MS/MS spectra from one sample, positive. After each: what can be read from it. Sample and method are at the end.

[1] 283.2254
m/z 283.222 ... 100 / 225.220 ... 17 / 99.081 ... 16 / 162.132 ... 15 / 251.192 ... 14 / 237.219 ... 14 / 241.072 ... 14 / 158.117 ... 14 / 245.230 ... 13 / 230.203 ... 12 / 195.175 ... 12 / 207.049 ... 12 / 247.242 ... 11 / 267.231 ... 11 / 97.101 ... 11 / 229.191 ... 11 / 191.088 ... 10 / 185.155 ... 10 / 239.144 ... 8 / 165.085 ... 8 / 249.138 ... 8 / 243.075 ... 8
Mass differences fit CH2O2 to 237.219. Low-mass fragments fit 97.101 C7H13+. RT 267 s.

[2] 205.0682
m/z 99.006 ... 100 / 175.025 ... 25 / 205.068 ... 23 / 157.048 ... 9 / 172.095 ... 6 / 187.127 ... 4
Tentative composition C6H14NaO6+. Another ion of the same compound would help confirm this. Confidence 0.67. RT 264 s.
Peak assignments: 157.048 C5H10NaO4+ (CH4O2 lost) | 205.068 precursor

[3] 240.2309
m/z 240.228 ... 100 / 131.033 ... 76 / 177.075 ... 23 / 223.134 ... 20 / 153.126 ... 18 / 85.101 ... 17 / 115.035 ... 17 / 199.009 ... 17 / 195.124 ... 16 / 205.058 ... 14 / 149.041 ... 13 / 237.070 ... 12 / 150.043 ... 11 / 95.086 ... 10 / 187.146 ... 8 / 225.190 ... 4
Low-mass fragments fit 95.086 C7H11+, 85.101 C6H13+. RT 263 s.

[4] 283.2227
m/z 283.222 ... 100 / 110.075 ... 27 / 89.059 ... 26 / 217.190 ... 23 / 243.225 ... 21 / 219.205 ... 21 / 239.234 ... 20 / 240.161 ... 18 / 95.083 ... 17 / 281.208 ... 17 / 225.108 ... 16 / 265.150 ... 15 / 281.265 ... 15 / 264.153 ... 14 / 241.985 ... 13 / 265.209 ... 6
Mass differences fit CO2 to 239.234. Low-mass fragments fit 89.059 C4H9O2+. Possible markers: 89.059 (polyethylene glycol unit). RT 261 s.

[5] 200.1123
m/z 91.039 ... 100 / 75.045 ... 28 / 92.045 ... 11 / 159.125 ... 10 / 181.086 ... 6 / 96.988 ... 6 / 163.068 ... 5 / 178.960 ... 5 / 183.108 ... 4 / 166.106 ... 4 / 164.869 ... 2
C6H18NO6+; most likely C6H14O6 as [M+NH4]+. No structure assigned. A better scan would help confirm this. Confidence 0.91. RT 257 s.
Chance of each structure for C6H14O6 [M+NH4]+: 0.14 dimethoxymethylperoxy(dimethoxy)methane, COC(OC)OOC(OC)OC | 0.11 2-hydroperoxy-2-(2-hydroperoxypropan-2-ylperoxy)propane, CC(C)(OO)OOC(C)(C)OO | 0.75 something else
Peak assignments: 75.045 C3H7O2+ | 91.039 C3H7O3+

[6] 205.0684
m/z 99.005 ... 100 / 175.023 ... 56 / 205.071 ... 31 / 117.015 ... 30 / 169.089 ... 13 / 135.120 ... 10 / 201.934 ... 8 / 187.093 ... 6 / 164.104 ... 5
Tentative composition C6H14NaO6+. Another ion of the same compound would help confirm this. Confidence 0.69. RT 261 s.
Peak assignments: 99.005 C2H4NaO3+ | 117.015 C2H6NaO4+ (C4H8O2 lost)

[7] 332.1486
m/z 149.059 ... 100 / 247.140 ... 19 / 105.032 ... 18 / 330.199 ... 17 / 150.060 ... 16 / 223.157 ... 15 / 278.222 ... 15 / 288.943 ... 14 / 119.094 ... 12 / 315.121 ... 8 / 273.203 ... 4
Tentative composition C18H22NO5+. A better scan would help confirm this. RT 254 s.

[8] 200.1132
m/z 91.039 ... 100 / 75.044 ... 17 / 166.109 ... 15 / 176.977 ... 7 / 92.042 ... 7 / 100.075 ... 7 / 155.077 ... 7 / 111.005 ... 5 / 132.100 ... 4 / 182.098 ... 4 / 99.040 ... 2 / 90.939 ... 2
C6H18NO6+; most likely C6H14O6 as [M+NH4]+. No structure assigned. A better scan would help confirm this. Confidence 0.88. RT 258 s.
Chance of each structure for C6H14O6 [M+NH4]+: 0.13 dimethoxymethylperoxy(dimethoxy)methane, COC(OC)OOC(OC)OC | 0.10 2-hydroperoxy-2-(2-hydroperoxypropan-2-ylperoxy)propane, CC(C)(OO)OOC(C)(C)OO | 0.77 something else
Peak assignments: 75.044 C3H7O2+ | 91.039 C3H7O3+

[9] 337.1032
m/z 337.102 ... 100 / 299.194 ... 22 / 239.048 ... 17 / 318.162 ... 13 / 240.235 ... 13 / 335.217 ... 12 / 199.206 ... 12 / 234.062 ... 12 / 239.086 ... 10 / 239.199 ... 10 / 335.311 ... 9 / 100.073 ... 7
Tentative composition C18H18NaO5+. Another ion of the same compound would help confirm this. RT 253 s.

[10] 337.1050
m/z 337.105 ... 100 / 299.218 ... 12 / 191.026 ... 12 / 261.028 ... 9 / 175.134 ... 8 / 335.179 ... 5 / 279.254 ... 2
Tentative composition C18H18NaO5+. Another ion of the same compound would help confirm this. RT 255 s.

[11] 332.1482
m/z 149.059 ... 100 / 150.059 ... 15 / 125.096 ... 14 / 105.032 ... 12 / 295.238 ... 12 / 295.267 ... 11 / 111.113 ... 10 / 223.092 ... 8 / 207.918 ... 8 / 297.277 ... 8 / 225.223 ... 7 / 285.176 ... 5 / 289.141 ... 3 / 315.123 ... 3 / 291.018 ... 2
C18H22NO5+; most likely C18H18O5 as [M+NH4]+. No structure assigned. A better scan would help confirm this. Confidence 0.71. RT 263 s.
Chance of each structure for C18H18O5 [M+NH4]+: 0.32 Diethylene glycol dibenzoate, O=C(OCCOCCOC(=O)c1ccccc1)c1ccccc1 | 0.68 something else
Peak assignments: 125.096 C8H13O+ | 149.059 C9H9O2+

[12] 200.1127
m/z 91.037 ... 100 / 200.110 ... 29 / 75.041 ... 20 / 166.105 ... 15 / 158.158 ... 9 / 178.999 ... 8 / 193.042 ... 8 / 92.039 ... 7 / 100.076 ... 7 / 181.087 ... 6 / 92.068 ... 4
The ion is C6H18NO6+. A better scan would help confirm this. Some main peaks are unassigned, so the spectrum may be mixed. RT 256 s.

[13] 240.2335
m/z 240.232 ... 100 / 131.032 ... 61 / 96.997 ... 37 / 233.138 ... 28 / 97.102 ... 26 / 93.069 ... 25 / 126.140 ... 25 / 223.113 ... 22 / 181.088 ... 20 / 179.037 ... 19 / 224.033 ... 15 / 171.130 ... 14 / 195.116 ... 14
Tentative composition C15H30NO+. A better scan would help confirm this. Some main peaks are unassigned, so the spectrum may be mixed. RT 262 s.

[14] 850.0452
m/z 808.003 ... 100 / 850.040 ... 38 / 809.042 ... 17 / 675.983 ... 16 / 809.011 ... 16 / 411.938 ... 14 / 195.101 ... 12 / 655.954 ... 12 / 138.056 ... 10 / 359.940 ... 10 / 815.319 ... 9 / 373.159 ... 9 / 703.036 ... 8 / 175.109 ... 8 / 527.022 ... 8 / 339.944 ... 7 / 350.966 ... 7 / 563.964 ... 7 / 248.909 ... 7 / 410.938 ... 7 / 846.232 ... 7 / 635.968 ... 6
Mass differences fit C3H6 to 808.003. Low-mass fragments fit 138.056 C7H8NO2+. RT 270 s.

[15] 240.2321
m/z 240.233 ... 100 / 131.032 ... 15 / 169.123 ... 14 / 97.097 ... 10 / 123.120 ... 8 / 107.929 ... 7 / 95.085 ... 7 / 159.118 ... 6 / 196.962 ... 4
Tentative composition C15H30NO+. A better scan would help confirm this. RT 259 s.

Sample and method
Mass spectrometer: maXis
Run type: blank
Data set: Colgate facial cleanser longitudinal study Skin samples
